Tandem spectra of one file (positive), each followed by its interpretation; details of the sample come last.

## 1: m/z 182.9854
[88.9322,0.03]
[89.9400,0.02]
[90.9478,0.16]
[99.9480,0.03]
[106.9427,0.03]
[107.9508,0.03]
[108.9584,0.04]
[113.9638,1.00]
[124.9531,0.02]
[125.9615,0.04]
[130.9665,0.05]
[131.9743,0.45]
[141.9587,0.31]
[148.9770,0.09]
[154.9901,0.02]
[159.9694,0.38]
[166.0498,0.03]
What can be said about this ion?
Likely inorganic or metal-containing ion. Confidence 0.80. Elutes at 354 s.

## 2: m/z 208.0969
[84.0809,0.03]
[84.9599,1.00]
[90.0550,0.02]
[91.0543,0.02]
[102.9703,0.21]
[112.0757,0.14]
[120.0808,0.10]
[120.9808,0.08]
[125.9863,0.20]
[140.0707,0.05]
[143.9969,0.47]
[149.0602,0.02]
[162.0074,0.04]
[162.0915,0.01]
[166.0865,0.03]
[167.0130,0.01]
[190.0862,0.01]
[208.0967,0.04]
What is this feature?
Likely calcium adduct ion: CaC5H18N3O3+. Confidence 0.67. Elutes at 387 s.

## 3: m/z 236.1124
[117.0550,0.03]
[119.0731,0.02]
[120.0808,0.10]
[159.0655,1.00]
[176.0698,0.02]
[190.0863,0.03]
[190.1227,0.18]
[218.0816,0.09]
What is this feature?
Tentatively triacetin, CC(=O)OCC(COC(C)=O)OC(C)=O (C9H14O6, [M+NH4]+). A better scan would help confirm this. Confidence 0.70. Elutes at 376 s.
Annotated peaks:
- m/z 159.0655 C7H11O4+ loss of C2H7NO2
Candidates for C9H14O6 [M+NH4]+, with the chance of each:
- triacetin, CC(=O)OCC(COC(C)=O)OC(C)=O 0.70
- none of these 0.30

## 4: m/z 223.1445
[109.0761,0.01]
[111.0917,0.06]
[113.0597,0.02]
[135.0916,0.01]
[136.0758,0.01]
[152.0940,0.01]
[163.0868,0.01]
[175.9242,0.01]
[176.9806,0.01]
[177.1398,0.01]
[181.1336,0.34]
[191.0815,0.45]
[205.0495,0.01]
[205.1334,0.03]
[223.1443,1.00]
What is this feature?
Ion formula probably C12H19N2O2+. Elutes at 364 s.

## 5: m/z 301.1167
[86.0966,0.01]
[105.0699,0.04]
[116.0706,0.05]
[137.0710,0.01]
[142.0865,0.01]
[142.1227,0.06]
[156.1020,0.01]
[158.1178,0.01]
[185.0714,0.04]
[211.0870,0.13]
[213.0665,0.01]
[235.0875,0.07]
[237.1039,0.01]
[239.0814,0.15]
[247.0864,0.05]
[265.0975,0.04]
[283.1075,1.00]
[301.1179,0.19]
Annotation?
Tentatively 3,4,5-trihydroxy-1-(9H-pyrido[3,4-b]indol-1-yl)pentan-1-one, O=C(CC(O)C(O)CO)c1nccc2c1[nH]c1ccccc12 (C16H16N2O4, [M+H]+). Likely class: Harmala alkaloids. Confidence 0.63. Elutes at 375 s.
Annotated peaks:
- m/z 301.1179 C16H17N2O4+ precursor
- m/z 283.1075 C16H15N2O3+ loss of H2O
- m/z 265.0975 C16H13N2O2+ loss of 2 H2O
- m/z 247.0864 C16H11N2O+ loss of 3 H2O
- m/z 239.0814 C14H11N2O2+ loss of C2H6O2
- m/z 235.0875 C15H11N2O+ loss of CH6O3
- m/z 211.0870 C13H11N2O+ loss of C3H6O3
- m/z 185.0714 C11H9N2O+
- m/z 116.0706 C5H10NO2+
- m/z 105.0699 C8H9+
Candidates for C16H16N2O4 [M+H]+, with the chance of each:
- 3,4,5-trihydroxy-1-(9H-pyrido[3,4-b]indol-1-yl)pentan-1-one, O=C(CC(O)C(O)CO)c1nccc2c1[nH]c1ccccc12 0.63
- 3,4,5-trihydroxy-2-(9H-pyrido[3,4-b]indol-1-yl)pentanal, O=CC(c1nccc2c1[nH]c1ccccc12)C(O)C(O)CO 0.03
- none of these 0.34

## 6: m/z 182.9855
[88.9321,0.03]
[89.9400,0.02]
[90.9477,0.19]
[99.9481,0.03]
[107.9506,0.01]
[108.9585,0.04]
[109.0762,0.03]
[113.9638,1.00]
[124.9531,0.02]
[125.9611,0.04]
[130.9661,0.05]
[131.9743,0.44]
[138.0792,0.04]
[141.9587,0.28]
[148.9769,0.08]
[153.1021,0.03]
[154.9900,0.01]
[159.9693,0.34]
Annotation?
Likely inorganic or metal-containing ion. Confidence 0.80. Elutes at 388 s.

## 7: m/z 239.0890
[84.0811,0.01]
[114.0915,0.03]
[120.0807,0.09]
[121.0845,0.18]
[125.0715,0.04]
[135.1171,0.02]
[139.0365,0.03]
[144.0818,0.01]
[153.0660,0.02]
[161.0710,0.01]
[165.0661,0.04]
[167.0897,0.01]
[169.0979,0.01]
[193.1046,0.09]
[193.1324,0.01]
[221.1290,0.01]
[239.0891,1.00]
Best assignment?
By mass alone: 120.0807 C8H10N+. Elutes at 391 s.

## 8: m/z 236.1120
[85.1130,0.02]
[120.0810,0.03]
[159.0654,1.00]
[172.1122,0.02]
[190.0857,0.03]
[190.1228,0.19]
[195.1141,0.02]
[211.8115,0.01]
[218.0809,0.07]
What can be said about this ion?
Likely triacetin, CC(=O)OCC(COC(C)=O)OC(C)=O (C9H14O6, [M+NH4]+). A better scan would help confirm this. Confidence 0.73. Elutes at 369 s.
Annotated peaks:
- m/z 159.0654 C7H11O4+ loss of C2H7NO2
Candidates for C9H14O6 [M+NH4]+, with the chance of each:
- triacetin, CC(=O)OCC(COC(C)=O)OC(C)=O 0.73
- none of these 0.27

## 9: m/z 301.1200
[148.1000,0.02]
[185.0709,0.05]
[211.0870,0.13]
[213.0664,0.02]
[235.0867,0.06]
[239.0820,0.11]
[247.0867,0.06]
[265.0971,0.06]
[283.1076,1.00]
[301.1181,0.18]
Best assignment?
Tentatively 3,4,5-trihydroxy-1-(9H-pyrido[3,4-b]indol-1-yl)pentan-1-one, O=C(CC(O)C(O)CO)c1nccc2c1[nH]c1ccccc12 (C16H16N2O4, [M+H]+). Likely class: Harmala alkaloids. Confidence 0.64. Elutes at 392 s.
Annotated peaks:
- m/z 301.1181 C16H17N2O4+ precursor
- m/z 283.1076 C16H15N2O3+ loss of H2O
- m/z 265.0971 C16H13N2O2+ loss of 2 H2O
- m/z 247.0867 C16H11N2O+ loss of 3 H2O
- m/z 239.0820 C14H11N2O2+ loss of C2H6O2
- m/z 235.0867 C15H11N2O+ loss of CH6O3
- m/z 211.0870 C13H11N2O+ loss of C3H6O3
- m/z 185.0709 C11H9N2O+
Candidates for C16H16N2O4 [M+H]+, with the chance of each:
- 3,4,5-trihydroxy-1-(9H-pyrido[3,4-b]indol-1-yl)pentan-1-one, O=C(CC(O)C(O)CO)c1nccc2c1[nH]c1ccccc12 0.64
- 3,4,5-trihydroxy-2-(9H-pyrido[3,4-b]indol-1-yl)pentanal, O=CC(c1nccc2c1[nH]c1ccccc12)C(O)C(O)CO 0.03
- none of these 0.33

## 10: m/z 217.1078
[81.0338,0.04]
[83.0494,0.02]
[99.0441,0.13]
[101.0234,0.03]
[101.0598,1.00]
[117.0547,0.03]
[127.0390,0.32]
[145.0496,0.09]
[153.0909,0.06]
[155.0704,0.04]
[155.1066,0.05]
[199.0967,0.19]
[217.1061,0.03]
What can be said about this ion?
Ion formula probably C10H17O5+. Confidence 0.51. Elutes at 390 s.
Annotated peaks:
- m/z 217.1061 C10H17O5+ precursor
- m/z 199.0967 C10H15O4+ loss of H2O
- m/z 155.1066 C9H15O2+ loss of CH2O3
- m/z 155.0704 C8H11O3+ loss of C2H6O2
- m/z 153.0909 C9H13O2+ loss of CH2O2 + H2O
- m/z 145.0496 C6H9O4+ loss of C4H8O
- m/z 127.0390 C6H7O3+ loss of C4H10O2
- m/z 101.0598 C5H9O2+
- m/z 99.0441 C5H7O2+
- m/z 81.0338 C5H5O+

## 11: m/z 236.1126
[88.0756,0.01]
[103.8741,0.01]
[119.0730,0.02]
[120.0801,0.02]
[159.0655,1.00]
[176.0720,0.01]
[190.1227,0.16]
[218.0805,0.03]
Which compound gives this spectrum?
Likely triacetin, CC(=O)OCC(COC(C)=O)OC(C)=O (C9H14O6, [M+NH4]+). A better scan would help confirm this. Confidence 0.83. Elutes at 358 s.
Annotated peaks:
- m/z 159.0655 C7H11O4+ loss of C2H7NO2
Candidates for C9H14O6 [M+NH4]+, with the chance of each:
- triacetin, CC(=O)OCC(COC(C)=O)OC(C)=O 0.83
- none of these 0.17

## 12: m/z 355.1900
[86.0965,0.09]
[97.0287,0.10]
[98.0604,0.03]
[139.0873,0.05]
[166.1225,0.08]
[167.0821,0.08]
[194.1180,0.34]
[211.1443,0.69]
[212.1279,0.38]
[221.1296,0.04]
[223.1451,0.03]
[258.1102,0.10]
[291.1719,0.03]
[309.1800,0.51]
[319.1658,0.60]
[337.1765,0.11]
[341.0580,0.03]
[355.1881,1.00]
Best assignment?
By mass alone: 139.0873 C7H11N2O+, 97.0287 C5H5O2+, 86.0965 C5H12N+. Elutes at 383 s.

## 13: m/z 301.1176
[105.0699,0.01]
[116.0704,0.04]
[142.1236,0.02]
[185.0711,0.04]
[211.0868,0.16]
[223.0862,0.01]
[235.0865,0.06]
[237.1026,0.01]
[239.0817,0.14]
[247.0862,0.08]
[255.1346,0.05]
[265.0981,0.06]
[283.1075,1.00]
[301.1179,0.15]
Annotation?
Tentatively 3,4,5-trihydroxy-1-(9H-pyrido[3,4-b]indol-1-yl)pentan-1-one, O=C(CC(O)C(O)CO)c1nccc2c1[nH]c1ccccc12 (C16H16N2O4, [M+H]+). Likely class: Harmala alkaloids. Confidence 0.64. Elutes at 381 s.
Annotated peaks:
- m/z 301.1179 C16H17N2O4+ precursor
- m/z 283.1075 C16H15N2O3+ loss of H2O
- m/z 265.0981 C16H13N2O2+ loss of 2 H2O
- m/z 247.0862 C16H11N2O+ loss of 3 H2O
- m/z 239.0817 C14H11N2O2+ loss of C2H6O2
- m/z 235.0865 C15H11N2O+ loss of CH6O3
- m/z 211.0868 C13H11N2O+ loss of C3H6O3
- m/z 185.0711 C11H9N2O+
- m/z 116.0704 C5H10NO2+
Candidates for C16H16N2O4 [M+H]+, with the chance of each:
- 3,4,5-trihydroxy-1-(9H-pyrido[3,4-b]indol-1-yl)pentan-1-one, O=C(CC(O)C(O)CO)c1nccc2c1[nH]c1ccccc12 0.64
- 3,4,5-trihydroxy-2-(9H-pyrido[3,4-b]indol-1-yl)pentanal, O=CC(c1nccc2c1[nH]c1ccccc12)C(O)C(O)CO 0.03
- none of these 0.33

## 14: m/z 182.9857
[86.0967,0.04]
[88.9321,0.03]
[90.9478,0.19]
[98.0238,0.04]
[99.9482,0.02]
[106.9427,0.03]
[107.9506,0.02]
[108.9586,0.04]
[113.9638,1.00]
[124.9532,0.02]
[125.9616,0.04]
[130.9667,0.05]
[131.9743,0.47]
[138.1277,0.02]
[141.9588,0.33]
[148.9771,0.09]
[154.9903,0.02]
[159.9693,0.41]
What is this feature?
Likely inorganic or metal-containing ion. Confidence 0.80. Elutes at 368 s.

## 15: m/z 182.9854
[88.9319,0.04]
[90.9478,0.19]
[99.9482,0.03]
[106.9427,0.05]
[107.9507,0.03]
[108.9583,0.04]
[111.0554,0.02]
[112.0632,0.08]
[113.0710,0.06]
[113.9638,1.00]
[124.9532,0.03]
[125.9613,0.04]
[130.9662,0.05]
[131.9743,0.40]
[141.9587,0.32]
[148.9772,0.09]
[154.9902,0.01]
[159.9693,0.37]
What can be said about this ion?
Likely inorganic or metal-containing ion. Confidence 0.80. Elutes at 361 s.

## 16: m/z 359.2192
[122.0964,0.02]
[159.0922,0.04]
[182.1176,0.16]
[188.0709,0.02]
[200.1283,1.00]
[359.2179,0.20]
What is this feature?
Likely formula C17H30N2O6 ([M+H]+, ion C17H31N2O6+). A better scan would help confirm this. Confidence 0.77. Elutes at 376 s.
Annotated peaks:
- m/z 359.2179 C17H31N2O6+ precursor
- m/z 200.1283 C10H18NO3+
- m/z 182.1176 C10H16NO2+
- m/z 159.0922 C10H11N2+

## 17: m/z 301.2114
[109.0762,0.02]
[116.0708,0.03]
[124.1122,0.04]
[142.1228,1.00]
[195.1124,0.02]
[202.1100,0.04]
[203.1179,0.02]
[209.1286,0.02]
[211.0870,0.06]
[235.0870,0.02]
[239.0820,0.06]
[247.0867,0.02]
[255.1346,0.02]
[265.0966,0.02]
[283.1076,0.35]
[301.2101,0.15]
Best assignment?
Likely formula C15H28N2O4 ([M+H]+, ion C15H29N2O4+). Likely class: Carboxylic acids and derivatives. Confidence 0.79. Elutes at 360 s.
Annotated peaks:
- m/z 301.2101 C15H29N2O4+ precursor
- m/z 142.1228 C8H16NO+

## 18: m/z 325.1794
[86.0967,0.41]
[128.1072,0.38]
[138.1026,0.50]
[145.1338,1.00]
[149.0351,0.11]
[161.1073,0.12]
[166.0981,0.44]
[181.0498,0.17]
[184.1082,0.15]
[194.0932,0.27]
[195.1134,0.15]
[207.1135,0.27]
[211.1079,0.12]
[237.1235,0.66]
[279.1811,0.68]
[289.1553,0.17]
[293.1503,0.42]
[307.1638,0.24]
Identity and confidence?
By mass alone: 161.1073 C10H13N2+, 145.1338 C7H17N2O+, 138.1026 C7H12N3+, 128.1072 C7H14NO+, 86.0967 C5H12N+. Elutes at 386 s.

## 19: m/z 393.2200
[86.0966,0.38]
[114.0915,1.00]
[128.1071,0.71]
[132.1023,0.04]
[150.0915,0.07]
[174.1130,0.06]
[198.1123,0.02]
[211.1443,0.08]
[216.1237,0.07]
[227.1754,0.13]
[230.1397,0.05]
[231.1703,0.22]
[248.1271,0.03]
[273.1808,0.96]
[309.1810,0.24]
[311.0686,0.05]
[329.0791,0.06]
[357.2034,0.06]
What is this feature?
By mass alone: 174.1130 C8H16NO3+, 150.0915 C9H12NO+, 86.0966 C5H12N+. Elutes at 389 s.

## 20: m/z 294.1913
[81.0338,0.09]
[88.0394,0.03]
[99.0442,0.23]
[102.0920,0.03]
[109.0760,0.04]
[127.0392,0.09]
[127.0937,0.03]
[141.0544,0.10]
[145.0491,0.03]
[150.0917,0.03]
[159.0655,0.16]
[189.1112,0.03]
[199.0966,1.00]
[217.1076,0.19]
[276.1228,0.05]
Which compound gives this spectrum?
Candidate ion formulas, none certain: C13H28NO6+ (score 0.88, explains 84%). If C13H28NO6+: assigned ions: 217.1076 C10H17O5+, 199.0966 C10H15O4+, 159.0655 C7H11O4+, 141.0544 C7H9O3+, 127.0392 C6H7O3+, 99.0442 C5H7O2+, 81.0338 C5H5O+. Elutes at 360 s.

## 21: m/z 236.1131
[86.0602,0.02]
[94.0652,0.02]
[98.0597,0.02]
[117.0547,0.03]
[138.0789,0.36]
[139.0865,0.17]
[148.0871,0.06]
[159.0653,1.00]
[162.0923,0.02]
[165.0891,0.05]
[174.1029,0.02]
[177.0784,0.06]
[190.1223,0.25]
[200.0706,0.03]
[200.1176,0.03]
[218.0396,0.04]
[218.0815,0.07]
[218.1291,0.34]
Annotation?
Tentatively triacetin, CC(=O)OCC(COC(C)=O)OC(C)=O or a related isomer (C9H14O6, [M+NH4]+). Elutes at 352 s.

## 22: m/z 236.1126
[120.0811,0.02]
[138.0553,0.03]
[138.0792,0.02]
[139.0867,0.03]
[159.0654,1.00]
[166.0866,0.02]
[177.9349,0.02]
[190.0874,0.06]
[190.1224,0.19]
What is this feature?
Likely triacetin, CC(=O)OCC(COC(C)=O)OC(C)=O (C9H14O6, [M+NH4]+). A better scan would help confirm this. Confidence 0.79. Elutes at 364 s.
Annotated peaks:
- m/z 159.0654 C7H11O4+ loss of C2H7NO2
Candidates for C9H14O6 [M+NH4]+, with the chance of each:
- triacetin, CC(=O)OCC(COC(C)=O)OC(C)=O 0.79
- none of these 0.21

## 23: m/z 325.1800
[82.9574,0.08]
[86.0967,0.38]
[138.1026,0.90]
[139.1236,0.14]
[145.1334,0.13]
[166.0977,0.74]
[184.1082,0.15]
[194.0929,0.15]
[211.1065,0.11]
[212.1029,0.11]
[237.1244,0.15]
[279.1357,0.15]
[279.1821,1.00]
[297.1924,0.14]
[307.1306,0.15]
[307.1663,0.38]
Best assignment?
By mass alone: 139.1236 C8H15N2+, 138.1026 C7H12N3+, 86.0967 C5H12N+. Elutes at 385 s.

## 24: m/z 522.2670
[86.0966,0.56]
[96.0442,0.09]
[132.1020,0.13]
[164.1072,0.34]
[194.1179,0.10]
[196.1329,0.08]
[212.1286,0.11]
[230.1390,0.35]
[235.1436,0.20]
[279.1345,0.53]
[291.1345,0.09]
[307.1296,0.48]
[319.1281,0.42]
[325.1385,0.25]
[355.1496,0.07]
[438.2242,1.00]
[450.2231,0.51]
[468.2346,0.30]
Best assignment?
Precursor loses 3 H2O to 468.2346. By mass alone: 86.0966 C5H12N+. Elutes at 390 s.

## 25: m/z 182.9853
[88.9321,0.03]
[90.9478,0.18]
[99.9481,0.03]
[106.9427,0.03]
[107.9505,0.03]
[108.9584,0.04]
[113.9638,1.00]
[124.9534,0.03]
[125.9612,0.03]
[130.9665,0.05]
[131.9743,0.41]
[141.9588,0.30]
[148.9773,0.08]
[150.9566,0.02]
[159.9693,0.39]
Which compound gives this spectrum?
Likely inorganic or metal-containing ion. Confidence 0.80. Elutes at 375 s.

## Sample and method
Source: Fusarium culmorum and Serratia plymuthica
Acquired on: Q-Exactive
Preparation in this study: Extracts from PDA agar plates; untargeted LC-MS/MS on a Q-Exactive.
Sample metadata: treatment: co-culture interaction zone; medium: PDA agar
Title: Fusarium - Serratia Interaction
Keywords: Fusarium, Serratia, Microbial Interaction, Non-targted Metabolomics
